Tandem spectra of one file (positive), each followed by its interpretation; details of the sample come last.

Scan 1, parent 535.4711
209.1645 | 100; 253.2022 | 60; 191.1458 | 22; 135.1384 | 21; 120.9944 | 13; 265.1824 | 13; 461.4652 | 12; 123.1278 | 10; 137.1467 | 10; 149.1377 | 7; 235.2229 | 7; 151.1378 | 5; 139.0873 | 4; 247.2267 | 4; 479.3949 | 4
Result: Ion formula C34H63O4+; adduct and structure open. This scan alone may not settle the call. Some main peaks are unassigned, so the spectrum may be mixed. It comes off at 1086 s.

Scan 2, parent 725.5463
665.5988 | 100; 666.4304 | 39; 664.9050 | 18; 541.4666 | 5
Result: Best ion formula, uncertain: C39H77N2NaO6P+. What was isolated is the M+2 isotope of that ion. It comes off at 992 s.

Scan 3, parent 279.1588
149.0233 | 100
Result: Ion C16H23O4+, likely [M+H]+ of C16H22O4; structure open. Class: Benzene and substituted derivatives. It comes off at 1025 s.
Fragment ions: 149.0233: C8H5O3+
Ranked candidates for C16H22O4 [M+H]+: Diisobutyl phthalate, CC(C)COC(=O)c1ccccc1C(=O)OCC(C)C: 0.29; Dibutyl phthalate, CCCCOC(=O)c1ccccc1C(=O)OCCCC: 0.09; Octyl hydrogen phthalate, CCCCCCCCOC(=O)c1ccccc1C(=O)O: 0.07; other: 0.55

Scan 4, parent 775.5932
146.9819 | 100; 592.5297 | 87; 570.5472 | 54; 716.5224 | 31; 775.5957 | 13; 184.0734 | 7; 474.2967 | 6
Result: Best ion formula, uncertain: C42H84N2O8P+. This scan alone may not settle the call. It comes off at 1173 s.
Fragment ions: 184.0734: C5H15NO4P+; 474.2967: C24H45NO6P+; 570.5472: C35H72NO4+; 592.5297: C37H70NO4+; 716.5224: C39H75NO8P+ (C3H9N lost); 775.5957: C42H84N2O8P+ (precursor)

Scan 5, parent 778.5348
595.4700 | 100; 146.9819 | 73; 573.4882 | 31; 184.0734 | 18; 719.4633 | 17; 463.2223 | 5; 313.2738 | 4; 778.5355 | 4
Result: Best ion formula, uncertain: C42H78NNaO8P+. Class: Glycerophospholipids. It comes off at 1083 s.
Fragment ions: 146.9819: C2H5NaO4P+; 313.2738: C19H37O3+; 463.2223: C23H37NaO6P+; 573.4882: C37H65O4+; 719.4633: C39H69NaO8P+ (C3H9N lost); 778.5355: C42H78NNaO8P+ (precursor)

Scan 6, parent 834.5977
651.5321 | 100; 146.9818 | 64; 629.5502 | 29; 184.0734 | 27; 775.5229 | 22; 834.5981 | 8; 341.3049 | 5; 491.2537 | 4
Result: Best ion formula, uncertain: C46H86NNaO8P+. Class: Glycerophospholipids. It comes off at 1304 s.
Fragment ions: 146.9818: C2H5NaO4P+; 341.3049: C21H41O3+; 491.2537: C25H41NaO6P+; 629.5502: C41H73O4+; 775.5229: C43H77NaO8P+ (C3H9N lost); 834.5981: C46H86NNaO8P+ (precursor)

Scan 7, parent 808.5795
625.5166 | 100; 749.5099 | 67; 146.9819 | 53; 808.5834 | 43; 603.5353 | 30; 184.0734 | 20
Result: Best ion formula, uncertain: C44H84NNaO8P+. Class: Glycerophospholipids. It comes off at 1268 s.
Fragment ions: 146.9819: C2H5NaO4P+; 603.5353: C39H71O4+; 749.5099: C41H75NaO8P+ (C3H9N lost); 808.5834: C44H84NNaO8P+ (precursor)

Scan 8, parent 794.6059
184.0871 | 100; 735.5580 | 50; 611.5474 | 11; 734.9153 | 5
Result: Best ion formula, uncertain: C46H85NO7P+. This scan alone may not settle the call. It comes off at 1206 s.

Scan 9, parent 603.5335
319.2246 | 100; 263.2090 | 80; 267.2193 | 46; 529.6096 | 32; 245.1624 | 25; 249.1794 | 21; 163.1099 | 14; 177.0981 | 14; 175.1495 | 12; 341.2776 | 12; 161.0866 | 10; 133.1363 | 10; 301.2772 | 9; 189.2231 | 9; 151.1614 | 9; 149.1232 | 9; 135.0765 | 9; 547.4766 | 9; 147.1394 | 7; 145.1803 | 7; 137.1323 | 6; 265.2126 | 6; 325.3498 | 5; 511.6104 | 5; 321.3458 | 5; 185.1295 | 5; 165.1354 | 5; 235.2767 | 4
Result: Ion formula C39H71O4+; adduct and structure open. This scan alone may not settle the call. It comes off at 1050 s.

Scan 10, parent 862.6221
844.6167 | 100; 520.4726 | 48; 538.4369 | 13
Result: Probably Hex2Cer 34:1;O2, C46H87NO13, as [M+H]+. This scan alone may not settle the call. It comes off at 1104 s.
Fragment ions: 520.4726: C33H62NO3+; 844.6167: C46H86NO12+ (H2O lost)

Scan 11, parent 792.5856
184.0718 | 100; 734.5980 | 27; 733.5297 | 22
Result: Best ion formula, uncertain: C46H83NO7P+. This scan alone may not settle the call. It comes off at 1121 s.

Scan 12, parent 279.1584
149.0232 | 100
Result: Ion C16H23O4+, likely [M+H]+ of C16H22O4; structure open. Class: Benzene and substituted derivatives. It comes off at 973 s.
Fragment ions: 149.0232: C8H5O3+
Ranked candidates for C16H22O4 [M+H]+: Dibutyl phthalate, CCCCOC(=O)c1ccccc1C(=O)OCCCC: 0.30; Diisobutyl phthalate, CC(C)COC(=O)c1ccccc1C(=O)OCC(C)C: 0.11; MEHP, CCCCC(CC)COC(=O)c1ccccc1C(=O)O: 0.07; Octyl hydrogen phthalate, CCCCCCCCOC(=O)c1ccccc1C(=O)O: 0.05; other: 0.47

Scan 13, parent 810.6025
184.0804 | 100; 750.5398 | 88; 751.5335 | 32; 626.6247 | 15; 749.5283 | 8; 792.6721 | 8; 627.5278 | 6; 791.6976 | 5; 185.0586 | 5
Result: Best ion formula, uncertain: C46H85NO8P+. This scan alone may not settle the call. It comes off at 1271 s.

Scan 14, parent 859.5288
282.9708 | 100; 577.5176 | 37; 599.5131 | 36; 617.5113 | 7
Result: Best ion formula, uncertain: C43H81NaO13P+. This scan alone may not settle the call. It comes off at 1014 s.

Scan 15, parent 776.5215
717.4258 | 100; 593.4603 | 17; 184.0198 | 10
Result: Ion formula C42H76NNaO8P+; adduct and structure open. This scan alone may not settle the call. Some main peaks are unassigned, so the spectrum may be mixed. It comes off at 1001 s.

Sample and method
MS platform: LTQ Velos ETD
Sample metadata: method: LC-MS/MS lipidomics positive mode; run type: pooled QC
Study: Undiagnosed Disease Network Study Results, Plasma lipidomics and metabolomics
